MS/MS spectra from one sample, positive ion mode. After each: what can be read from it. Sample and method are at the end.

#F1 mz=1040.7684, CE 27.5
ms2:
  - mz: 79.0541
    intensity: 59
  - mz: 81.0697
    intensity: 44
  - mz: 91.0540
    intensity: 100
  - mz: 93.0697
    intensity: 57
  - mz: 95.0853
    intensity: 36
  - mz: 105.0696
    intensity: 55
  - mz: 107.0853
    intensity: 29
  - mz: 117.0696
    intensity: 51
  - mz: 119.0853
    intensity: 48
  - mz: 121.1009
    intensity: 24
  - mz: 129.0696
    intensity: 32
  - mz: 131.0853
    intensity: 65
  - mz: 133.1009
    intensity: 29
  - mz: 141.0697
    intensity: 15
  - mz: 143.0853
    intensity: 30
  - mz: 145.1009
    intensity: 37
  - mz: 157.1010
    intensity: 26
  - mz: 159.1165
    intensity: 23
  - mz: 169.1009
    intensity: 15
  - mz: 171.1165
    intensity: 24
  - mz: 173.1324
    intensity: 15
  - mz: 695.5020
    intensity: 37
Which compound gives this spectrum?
Ion formula probably C69H102NO6+.
Peak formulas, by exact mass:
  695.5020: C47H67O4+
  173.1324: C13H17+
  171.1165: C13H15+
  169.1009: C13H13+
  159.1165: C12H15+
  157.1010: C12H13+
  145.1009: C11H13+
  143.0853: C11H11+
  141.0697: C11H9+
  133.1009: C10H13+
  131.0853: C10H11+
  129.0696: C10H9+
  121.1009: C9H13+
  119.0853: C9H11+
  117.0696: C9H9+
  107.0853: C8H11+
  105.0696: C8H9+
  95.0853: C7H11+
  93.0697: C7H9+
  91.0540: C7H7+
  81.0697: C6H9+
  79.0541: C6H7+

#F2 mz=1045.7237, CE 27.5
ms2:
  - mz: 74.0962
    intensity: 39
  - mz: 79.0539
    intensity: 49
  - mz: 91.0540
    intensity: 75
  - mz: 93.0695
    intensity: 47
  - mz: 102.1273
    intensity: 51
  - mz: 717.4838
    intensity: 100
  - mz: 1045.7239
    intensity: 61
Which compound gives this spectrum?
Ion formula probably C69H98NaO6+.
Peak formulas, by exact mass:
  1045.7239: C69H98NaO6+ (precursor)
  717.4838: C47H66NaO4+
  93.0695: C7H9+
  91.0540: C7H7+
  79.0539: C6H7+

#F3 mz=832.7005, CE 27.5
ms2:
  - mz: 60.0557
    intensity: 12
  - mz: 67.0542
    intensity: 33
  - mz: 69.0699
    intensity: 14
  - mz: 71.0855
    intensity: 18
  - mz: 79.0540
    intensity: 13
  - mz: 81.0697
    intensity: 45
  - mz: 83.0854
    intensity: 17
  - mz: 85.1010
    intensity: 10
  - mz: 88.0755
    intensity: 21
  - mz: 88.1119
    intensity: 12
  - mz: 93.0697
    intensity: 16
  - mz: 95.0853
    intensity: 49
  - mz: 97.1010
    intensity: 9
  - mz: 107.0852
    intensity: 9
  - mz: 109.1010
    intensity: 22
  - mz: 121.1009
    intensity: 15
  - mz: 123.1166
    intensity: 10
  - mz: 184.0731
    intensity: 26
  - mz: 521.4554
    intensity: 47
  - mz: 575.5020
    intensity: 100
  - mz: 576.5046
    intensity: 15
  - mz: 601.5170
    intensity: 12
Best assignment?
Ion formula probably C51H94NO7+. This ion alone may not settle the call. Confidence 0.62.
Peak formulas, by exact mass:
  601.5170: C39H69O4+
  575.5020: C37H67O4+
  521.4554: C33H61O4+
  123.1166: C9H15+
  121.1009: C9H13+
  109.1010: C8H13+
  107.0852: C8H11+
  97.1010: C7H13+
  95.0853: C7H11+
  93.0697: C7H9+
  88.1119: C5H14N+
  88.0755: C4H10NO+
  85.1010: C6H13+
  83.0854: C6H11+
  81.0697: C6H9+
  79.0540: C6H7+
  71.0855: C5H11+
  69.0699: C5H9+
  67.0542: C5H7+

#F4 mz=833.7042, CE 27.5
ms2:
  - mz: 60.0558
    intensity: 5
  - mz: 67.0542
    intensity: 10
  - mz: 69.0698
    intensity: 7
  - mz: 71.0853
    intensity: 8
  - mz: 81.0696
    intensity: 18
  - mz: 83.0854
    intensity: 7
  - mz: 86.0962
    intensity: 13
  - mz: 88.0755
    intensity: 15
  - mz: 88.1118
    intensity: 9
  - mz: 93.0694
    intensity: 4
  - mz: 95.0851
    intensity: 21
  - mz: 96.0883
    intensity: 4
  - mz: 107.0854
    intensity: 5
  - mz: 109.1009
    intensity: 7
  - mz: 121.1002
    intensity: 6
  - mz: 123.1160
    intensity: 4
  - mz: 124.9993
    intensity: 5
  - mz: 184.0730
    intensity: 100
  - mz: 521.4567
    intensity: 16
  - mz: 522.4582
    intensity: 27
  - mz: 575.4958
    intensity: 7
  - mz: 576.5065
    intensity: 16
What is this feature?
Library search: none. No confident formula. Fragments with one fitting formula: 109.1009 C8H13+, 107.0854 C8H11+, 95.0851 C7H11+, 88.1118 C5H14N+, 88.0755 C4H10NO+, 86.0962 C5H12N+, 83.0854 C6H11+, 81.0696 C6H9+, 71.0853 C5H11+, 69.0698 C5H9+, 67.0542 C5H7+.

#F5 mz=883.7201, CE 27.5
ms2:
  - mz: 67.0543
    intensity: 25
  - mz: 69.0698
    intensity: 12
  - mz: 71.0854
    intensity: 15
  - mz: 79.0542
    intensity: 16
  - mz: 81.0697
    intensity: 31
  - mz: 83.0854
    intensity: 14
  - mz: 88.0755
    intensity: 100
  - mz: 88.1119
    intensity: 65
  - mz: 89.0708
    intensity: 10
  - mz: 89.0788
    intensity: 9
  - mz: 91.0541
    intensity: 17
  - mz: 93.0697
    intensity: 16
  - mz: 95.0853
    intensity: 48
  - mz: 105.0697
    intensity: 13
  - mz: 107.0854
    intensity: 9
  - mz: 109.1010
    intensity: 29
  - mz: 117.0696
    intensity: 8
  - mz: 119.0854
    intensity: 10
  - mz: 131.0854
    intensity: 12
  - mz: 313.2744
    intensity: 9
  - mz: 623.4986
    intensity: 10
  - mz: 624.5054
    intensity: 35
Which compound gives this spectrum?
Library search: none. No confident formula. Fragments with one fitting formula: 131.0854 C10H11+, 119.0854 C9H11+, 117.0696 C9H9+, 109.1010 C8H13+, 107.0854 C8H11+, 105.0697 C8H9+, 95.0853 C7H11+, 93.0697 C7H9+, 91.0541 C7H7+, 89.0708 C3H9N2O+, 88.1119 C5H14N+, 88.0755 C4H10NO+, 83.0854 C6H11+, 81.0697 C6H9+, 79.0542 C6H7+, 71.0854 C5H11+, 69.0698 C5H9+, 67.0543 C5H7+.

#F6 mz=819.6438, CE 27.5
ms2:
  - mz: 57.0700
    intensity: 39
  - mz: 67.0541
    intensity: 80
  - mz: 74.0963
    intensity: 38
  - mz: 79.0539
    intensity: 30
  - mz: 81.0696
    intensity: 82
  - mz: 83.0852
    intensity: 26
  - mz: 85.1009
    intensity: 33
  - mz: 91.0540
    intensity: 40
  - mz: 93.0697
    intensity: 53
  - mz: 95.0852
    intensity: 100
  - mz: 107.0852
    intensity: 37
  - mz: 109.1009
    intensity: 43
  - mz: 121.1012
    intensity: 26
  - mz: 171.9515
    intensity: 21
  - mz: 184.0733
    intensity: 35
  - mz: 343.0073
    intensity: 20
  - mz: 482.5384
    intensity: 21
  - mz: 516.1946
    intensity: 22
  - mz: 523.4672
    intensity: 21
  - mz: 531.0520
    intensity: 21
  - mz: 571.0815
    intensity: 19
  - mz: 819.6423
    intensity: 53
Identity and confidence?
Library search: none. No confident formula. Fragments with one fitting formula: 121.1012 C9H13+, 109.1009 C8H13+, 107.0852 C8H11+, 95.0852 C7H11+, 93.0697 C7H9+, 91.0540 C7H7+, 85.1009 C6H13+, 83.0852 C6H11+, 81.0696 C6H9+, 79.0539 C6H7+, 74.0963 C4H12N+, 67.0541 C5H7+, 57.0700 C4H9+.

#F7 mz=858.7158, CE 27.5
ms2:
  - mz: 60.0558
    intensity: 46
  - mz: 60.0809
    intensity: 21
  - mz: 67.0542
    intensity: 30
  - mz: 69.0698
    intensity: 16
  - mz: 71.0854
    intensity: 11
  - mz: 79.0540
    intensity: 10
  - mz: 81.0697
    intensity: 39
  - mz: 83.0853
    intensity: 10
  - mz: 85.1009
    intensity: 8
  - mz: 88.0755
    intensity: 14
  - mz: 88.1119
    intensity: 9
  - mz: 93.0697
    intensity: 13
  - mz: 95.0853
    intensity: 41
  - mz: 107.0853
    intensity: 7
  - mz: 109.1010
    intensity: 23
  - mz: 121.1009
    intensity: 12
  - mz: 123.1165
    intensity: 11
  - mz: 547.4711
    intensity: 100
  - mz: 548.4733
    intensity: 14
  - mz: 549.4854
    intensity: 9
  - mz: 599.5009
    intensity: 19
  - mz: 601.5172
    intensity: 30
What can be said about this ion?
Ion formula probably C53H96NO7+. Confidence 0.58.
Peak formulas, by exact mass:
  601.5172: C39H69O4+
  599.5009: C39H67O4+
  549.4854: C35H65O4+
  547.4711: C35H63O4+
  123.1165: C9H15+
  121.1009: C9H13+
  109.1010: C8H13+
  107.0853: C8H11+
  95.0853: C7H11+
  93.0697: C7H9+
  85.1009: C6H13+
  83.0853: C6H11+
  81.0697: C6H9+
  79.0540: C6H7+
  71.0854: C5H11+
  69.0698: C5H9+
  67.0542: C5H7+

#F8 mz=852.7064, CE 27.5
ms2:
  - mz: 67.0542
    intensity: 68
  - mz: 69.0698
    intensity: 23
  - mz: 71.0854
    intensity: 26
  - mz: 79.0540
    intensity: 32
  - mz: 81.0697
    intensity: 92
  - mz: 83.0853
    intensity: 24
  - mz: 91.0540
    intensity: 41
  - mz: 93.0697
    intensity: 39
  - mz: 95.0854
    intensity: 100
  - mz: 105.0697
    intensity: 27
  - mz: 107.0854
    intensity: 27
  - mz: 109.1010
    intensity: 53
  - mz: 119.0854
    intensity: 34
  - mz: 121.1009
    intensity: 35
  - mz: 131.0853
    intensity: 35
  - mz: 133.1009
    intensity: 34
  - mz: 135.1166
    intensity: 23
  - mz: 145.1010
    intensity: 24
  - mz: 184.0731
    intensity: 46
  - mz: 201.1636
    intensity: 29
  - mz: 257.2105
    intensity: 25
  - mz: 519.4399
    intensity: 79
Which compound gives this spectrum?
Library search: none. No confident formula. Fragments with one fitting formula: 145.1010 C11H13+, 135.1166 C10H15+, 133.1009 C10H13+, 131.0853 C10H11+, 121.1009 C9H13+, 119.0854 C9H11+, 109.1010 C8H13+, 107.0854 C8H11+, 105.0697 C8H9+, 95.0854 C7H11+, 93.0697 C7H9+, 91.0540 C7H7+, 83.0853 C6H11+, 81.0697 C6H9+, 79.0540 C6H7+, 71.0854 C5H11+, 69.0698 C5H9+, 67.0542 C5H7+.

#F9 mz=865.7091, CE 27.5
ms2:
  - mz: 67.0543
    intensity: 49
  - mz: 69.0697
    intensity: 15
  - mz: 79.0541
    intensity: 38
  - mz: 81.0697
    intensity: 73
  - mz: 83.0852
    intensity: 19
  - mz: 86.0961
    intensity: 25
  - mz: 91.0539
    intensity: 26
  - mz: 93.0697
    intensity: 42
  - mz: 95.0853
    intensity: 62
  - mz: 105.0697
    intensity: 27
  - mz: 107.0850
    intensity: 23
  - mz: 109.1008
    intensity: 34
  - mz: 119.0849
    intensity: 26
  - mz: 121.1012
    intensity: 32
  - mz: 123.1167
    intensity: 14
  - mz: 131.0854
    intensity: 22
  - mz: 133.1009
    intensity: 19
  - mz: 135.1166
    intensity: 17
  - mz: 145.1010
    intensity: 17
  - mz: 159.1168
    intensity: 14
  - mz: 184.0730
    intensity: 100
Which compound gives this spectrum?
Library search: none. No confident formula. Fragments with one fitting formula: 159.1168 C12H15+, 145.1010 C11H13+, 135.1166 C10H15+, 133.1009 C10H13+, 131.0854 C10H11+, 123.1167 C9H15+, 121.1012 C9H13+, 119.0849 C9H11+, 109.1008 C8H13+, 107.0850 C8H11+, 105.0697 C8H9+, 95.0853 C7H11+, 93.0697 C7H9+, 91.0539 C7H7+, 86.0961 C5H12N+, 83.0852 C6H11+, 81.0697 C6H9+, 79.0541 C6H7+, 69.0697 C5H9+, 67.0543 C5H7+.

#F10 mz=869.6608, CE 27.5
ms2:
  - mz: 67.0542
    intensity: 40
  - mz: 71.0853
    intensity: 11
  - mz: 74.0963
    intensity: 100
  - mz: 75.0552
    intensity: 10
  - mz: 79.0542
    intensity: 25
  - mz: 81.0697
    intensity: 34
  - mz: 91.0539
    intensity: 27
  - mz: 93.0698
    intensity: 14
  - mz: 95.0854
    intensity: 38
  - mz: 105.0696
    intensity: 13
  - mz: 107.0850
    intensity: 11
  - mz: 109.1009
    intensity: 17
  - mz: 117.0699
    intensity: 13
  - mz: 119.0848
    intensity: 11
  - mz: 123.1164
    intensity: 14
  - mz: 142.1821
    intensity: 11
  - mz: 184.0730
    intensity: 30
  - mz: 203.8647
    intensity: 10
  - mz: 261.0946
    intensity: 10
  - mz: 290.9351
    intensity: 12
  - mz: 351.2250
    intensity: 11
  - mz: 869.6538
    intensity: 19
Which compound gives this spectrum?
Ion formula C55H90NaO6+; adduct and structure open. This ion alone may not settle the call. Confidence 0.96.
Peak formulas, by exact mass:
  869.6538: C55H90NaO6+ (precursor)
  123.1164: C9H15+
  119.0848: C9H11+
  117.0699: C9H9+
  109.1009: C8H13+
  107.0850: C8H11+
  105.0696: C8H9+
  95.0854: C7H11+
  93.0698: C7H9+
  91.0539: C7H7+
  81.0697: C6H9+
  79.0542: C6H7+
  71.0853: C5H11+
  67.0542: C5H7+

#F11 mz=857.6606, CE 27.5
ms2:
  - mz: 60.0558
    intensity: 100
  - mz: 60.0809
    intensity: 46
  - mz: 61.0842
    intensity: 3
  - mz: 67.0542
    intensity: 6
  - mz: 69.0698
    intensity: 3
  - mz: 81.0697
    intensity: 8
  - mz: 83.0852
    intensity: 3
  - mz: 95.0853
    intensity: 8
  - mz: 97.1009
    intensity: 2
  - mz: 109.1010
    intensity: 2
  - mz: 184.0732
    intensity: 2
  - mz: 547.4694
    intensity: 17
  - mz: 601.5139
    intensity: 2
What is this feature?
Ion formula C54H90NaO6+; adduct and structure open. This ion alone may not settle the call.

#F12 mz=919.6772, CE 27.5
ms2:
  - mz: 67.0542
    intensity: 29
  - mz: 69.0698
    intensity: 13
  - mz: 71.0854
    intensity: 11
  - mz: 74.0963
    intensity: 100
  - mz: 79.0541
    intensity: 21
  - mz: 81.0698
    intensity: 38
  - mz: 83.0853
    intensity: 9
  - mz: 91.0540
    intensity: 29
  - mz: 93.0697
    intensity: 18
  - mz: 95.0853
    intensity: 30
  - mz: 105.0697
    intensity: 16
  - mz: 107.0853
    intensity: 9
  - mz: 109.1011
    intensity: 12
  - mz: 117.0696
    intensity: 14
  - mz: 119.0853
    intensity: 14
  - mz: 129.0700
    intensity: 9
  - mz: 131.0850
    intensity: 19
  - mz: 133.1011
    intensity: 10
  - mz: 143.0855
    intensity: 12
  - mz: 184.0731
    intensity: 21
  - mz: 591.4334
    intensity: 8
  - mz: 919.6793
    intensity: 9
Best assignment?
Ion formula C59H92NaO6+; adduct and structure open. Class: Glycerolipids. This ion alone may not settle the call. Confidence 0.98.
Peak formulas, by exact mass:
  919.6793: C59H92NaO6+ (precursor)
  143.0855: C11H11+
  133.1011: C10H13+
  131.0850: C10H11+
  129.0700: C10H9+
  119.0853: C9H11+
  117.0696: C9H9+
  109.1011: C8H13+
  107.0853: C8H11+
  105.0697: C8H9+
  95.0853: C7H11+
  93.0697: C7H9+
  91.0540: C7H7+
  83.0853: C6H11+
  81.0698: C6H9+
  79.0541: C6H7+
  71.0854: C5H11+
  69.0698: C5H9+
  67.0542: C5H7+

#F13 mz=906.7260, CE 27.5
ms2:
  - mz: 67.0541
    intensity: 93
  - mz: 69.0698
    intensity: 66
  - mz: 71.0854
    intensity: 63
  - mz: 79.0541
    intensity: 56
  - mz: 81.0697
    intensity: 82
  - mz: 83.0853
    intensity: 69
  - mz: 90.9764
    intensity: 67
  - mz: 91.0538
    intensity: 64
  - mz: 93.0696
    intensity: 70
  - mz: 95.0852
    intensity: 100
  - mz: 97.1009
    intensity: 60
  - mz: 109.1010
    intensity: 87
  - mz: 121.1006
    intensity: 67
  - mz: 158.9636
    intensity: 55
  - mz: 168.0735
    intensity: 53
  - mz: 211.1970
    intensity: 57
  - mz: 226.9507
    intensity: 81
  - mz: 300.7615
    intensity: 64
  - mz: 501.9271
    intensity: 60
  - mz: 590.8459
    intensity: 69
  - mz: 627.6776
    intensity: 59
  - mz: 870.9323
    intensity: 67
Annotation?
Ion formula probably C54H101NO7P+. This spectrum alone may not be enough to confirm it. Confidence 0.66.
Peak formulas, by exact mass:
  627.6776: C45H87+
  121.1006: C9H13+
  109.1010: C8H13+
  97.1009: C7H13+
  95.0852: C7H11+
  93.0696: C7H9+
  91.0538: C7H7+
  83.0853: C6H11+
  81.0697: C6H9+
  79.0541: C6H7+
  71.0854: C5H11+
  69.0698: C5H9+
  67.0541: C5H7+

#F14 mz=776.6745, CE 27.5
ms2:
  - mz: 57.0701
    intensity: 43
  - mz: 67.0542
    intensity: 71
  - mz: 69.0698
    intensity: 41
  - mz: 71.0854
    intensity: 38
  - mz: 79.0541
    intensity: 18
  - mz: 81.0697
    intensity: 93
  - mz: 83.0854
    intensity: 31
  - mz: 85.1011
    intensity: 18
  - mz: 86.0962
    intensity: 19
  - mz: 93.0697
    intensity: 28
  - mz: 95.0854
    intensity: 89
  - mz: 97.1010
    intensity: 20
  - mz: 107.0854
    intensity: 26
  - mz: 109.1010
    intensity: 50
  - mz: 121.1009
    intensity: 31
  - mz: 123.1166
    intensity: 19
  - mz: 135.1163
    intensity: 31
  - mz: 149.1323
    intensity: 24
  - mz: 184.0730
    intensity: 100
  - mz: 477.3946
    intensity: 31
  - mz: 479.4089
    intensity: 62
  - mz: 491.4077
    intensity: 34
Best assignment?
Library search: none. No confident formula. Fragments with one fitting formula: 149.1323 C11H17+, 135.1163 C10H15+, 123.1166 C9H15+, 121.1009 C9H13+, 109.1010 C8H13+, 107.0854 C8H11+, 97.1010 C7H13+, 95.0854 C7H11+, 93.0697 C7H9+, 86.0962 C5H12N+, 85.1011 C6H13+, 83.0854 C6H11+, 81.0697 C6H9+, 79.0541 C6H7+, 71.0854 C5H11+, 69.0698 C5H9+, 67.0542 C5H7+, 57.0701 C4H9+.

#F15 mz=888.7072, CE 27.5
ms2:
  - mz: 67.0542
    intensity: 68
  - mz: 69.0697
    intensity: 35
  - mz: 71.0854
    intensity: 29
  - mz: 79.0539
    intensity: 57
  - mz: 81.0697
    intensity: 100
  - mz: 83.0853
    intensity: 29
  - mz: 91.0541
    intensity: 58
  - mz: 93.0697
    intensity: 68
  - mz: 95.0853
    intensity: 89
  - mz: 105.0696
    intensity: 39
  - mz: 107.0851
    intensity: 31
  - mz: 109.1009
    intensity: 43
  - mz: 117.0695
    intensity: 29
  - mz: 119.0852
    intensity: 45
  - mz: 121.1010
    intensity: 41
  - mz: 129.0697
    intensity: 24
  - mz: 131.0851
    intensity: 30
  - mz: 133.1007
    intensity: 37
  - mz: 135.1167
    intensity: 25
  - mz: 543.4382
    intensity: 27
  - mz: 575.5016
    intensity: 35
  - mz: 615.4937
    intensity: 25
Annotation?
Ion C57H94NO6+, likely [M+NH4]+ of C57H90O6; structure open. Confidence 0.86.
Peak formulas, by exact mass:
  575.5016: C37H67O4+
  543.4382: C35H59O4+
  135.1167: C10H15+
  133.1007: C10H13+
  131.0851: C10H11+
  129.0697: C10H9+
  121.1010: C9H13+
  119.0852: C9H11+
  117.0695: C9H9+
  109.1009: C8H13+
  107.0851: C8H11+
  105.0696: C8H9+
  95.0853: C7H11+
  93.0697: C7H9+
  91.0541: C7H7+
  83.0853: C6H11+
  81.0697: C6H9+
  79.0539: C6H7+
  71.0854: C5H11+
  69.0697: C5H9+
  67.0542: C5H7+
